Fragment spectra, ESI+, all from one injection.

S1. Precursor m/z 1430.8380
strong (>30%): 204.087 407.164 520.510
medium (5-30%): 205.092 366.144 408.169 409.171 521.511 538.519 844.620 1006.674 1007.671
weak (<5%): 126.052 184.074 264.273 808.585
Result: [M+H]+ of C68H123N3O28; a weak lead is i-Forssman d18:1/16:0, CCCCCCCCCCCCCC=CC(O)C(COC1OC(CO)C(OC2OC(CO)C(O)C(OC3OC(CO)C(O)C(OC4OC(CO)C(O)C(OC5OC(CO)C(O)C(O)C5NC(C)=O)C4NC(C)=O)C3O)C2O)C(O)C1O)NC(=O)CCCCCCCCCCCCCCC or something close to it. Class: Sphingolipids. Estimated probability 0.52. It comes off at 450 s.
Assigned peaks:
  204.087 C8H14NO5+
  366.144 C20H20N3O4+
  1007.671 C49H99O20+
Ranked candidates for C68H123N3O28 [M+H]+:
  Forssman d18:1/16:0, CCCCCCCCCCCCCC=CC(O)C(COC1OC(CO)C(OC2OC(CO)C(OC3OC(CO)C(O)C(OC4OC(CO)C(O)C(OC5OC(CO)C(O)C(O)C5NC(C)=O)C4NC(C)=O)C3O)C(O)C2O)C(O)C1O)NC(=O)CCCCCCCCCCCCCCC (19%)
  i-Forssman d18:1/16:0, CCCCCCCCCCCCCC=CC(O)C(COC1OC(CO)C(OC2OC(CO)C(O)C(OC3OC(CO)C(O)C(OC4OC(CO)C(O)C(OC5OC(CO)C(O)C(O)C5NC(C)=O)C4NC(C)=O)C3O)C2O)C(O)C1O)NC(=O)CCCCCCCCCCCCCCC (17%)
  CCCCCCCCCCCCCC=CC(O)C(COC1OC(CO)C(OC2OC(CO)C(OC3OC(CO)C(O)C(OC4OC(COC5OC(CO)C(O)C(O)C5NC(C)=O)C(O)C(O)C4NC(C)=O)C3O)C(O)C2O)C(O)C1O)NC(=O)CCCCCCCCCCCCCCC (4%)
  something else (60%)

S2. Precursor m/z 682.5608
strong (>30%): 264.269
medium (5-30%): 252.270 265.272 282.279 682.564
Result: A weak lead: HexCer 34:1;O2, C40H77NO8, [M+H-H2O]+. Another ion of the same compound would help confirm this. Estimated probability 0.54. It comes off at 512 s.
Assigned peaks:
  264.269 C18H34N+
  282.279 C18H36NO+
  682.564 C40H76NO7+ (precursor)

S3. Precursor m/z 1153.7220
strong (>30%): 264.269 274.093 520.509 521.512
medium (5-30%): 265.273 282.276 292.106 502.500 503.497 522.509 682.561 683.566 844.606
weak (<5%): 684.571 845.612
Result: Composition C57H105N2O21+; not identified further. It comes off at 514 s.

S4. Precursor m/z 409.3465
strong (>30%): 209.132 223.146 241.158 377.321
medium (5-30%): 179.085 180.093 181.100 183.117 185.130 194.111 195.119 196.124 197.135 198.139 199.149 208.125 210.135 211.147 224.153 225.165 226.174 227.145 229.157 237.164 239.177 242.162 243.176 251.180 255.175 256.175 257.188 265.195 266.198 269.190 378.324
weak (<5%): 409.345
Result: Tentative composition C29H45O+. Estimated probability 0.60. It comes off at 535 s.
Assigned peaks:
  179.085 C14H11+
  181.100 C14H13+
  183.117 C14H15+
  209.132 C16H17+
  211.147 C16H19+ (loss of C13H26O)
  237.164 C18H21+ (loss of C11H24O)
  241.158 C17H21O+ (loss of C12H24)
  251.180 C19H23+ (loss of C10H22O)
  255.175 C18H23O+ (loss of C11H22)
  265.195 C20H25+ (loss of C9H20O)
  269.190 C19H25O+ (loss of C10H20)
  377.321 C28H41+ (loss of CH4O)
  409.345 C29H45O+ (precursor)
Ranked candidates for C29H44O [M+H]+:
  COC1CCC2(C)C(=CC=C3C2=CCC2(C)C3CCC2C(C)C=CC(C)C(C)C)C1 (36%)
  COC1CCc2c(c(C)cc3c2CCC2(C)C3CCC2C(C)C=CC(C)C(C)C)C1 (in silico) (3%)
  something else (61%)

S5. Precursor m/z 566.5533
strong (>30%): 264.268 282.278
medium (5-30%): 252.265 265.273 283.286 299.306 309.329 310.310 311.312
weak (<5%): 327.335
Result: A weak lead: Cer 36:1;O2, C36H71NO3, [M+H]+. Estimated probability 0.58. It comes off at 592 s.
Assigned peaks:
  264.268 C18H34N+
  282.278 C18H36NO+
  310.310 C20H40NO+

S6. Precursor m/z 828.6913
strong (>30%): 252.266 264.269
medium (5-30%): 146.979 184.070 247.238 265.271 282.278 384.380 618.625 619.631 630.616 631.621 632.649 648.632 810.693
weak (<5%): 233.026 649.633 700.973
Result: A weak lead: HexCer 42:1;O3, C48H93NO9, [M+H]+. The call may need more than this one scan. Estimated probability 0.58. It comes off at 629 s.
Assigned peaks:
  264.269 C18H34N+
  282.278 C18H36NO+
  630.616 C42H80NO2+ (loss of C6H14O7)

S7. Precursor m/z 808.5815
strong (>30%): 146.982 184.073 625.515 749.508 808.582
medium (5-30%): 603.531 604.532 626.519 750.507 751.513
weak (<5%): 164.992 465.234 627.525
Result: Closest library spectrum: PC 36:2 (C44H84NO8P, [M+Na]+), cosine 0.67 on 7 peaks; too weak to name it. No formula scored well. Precursor loses C3H9N to 749.508. It comes off at 730 s.

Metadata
Study organism: Chordata
Mass spectrometer: maXis
Material: feces (bile acid extract)
Health: no disease reported
Extract: methanol (100%)
Animal group: birds
Method: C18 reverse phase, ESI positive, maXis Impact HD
Study: TEST Bile Acids
Repository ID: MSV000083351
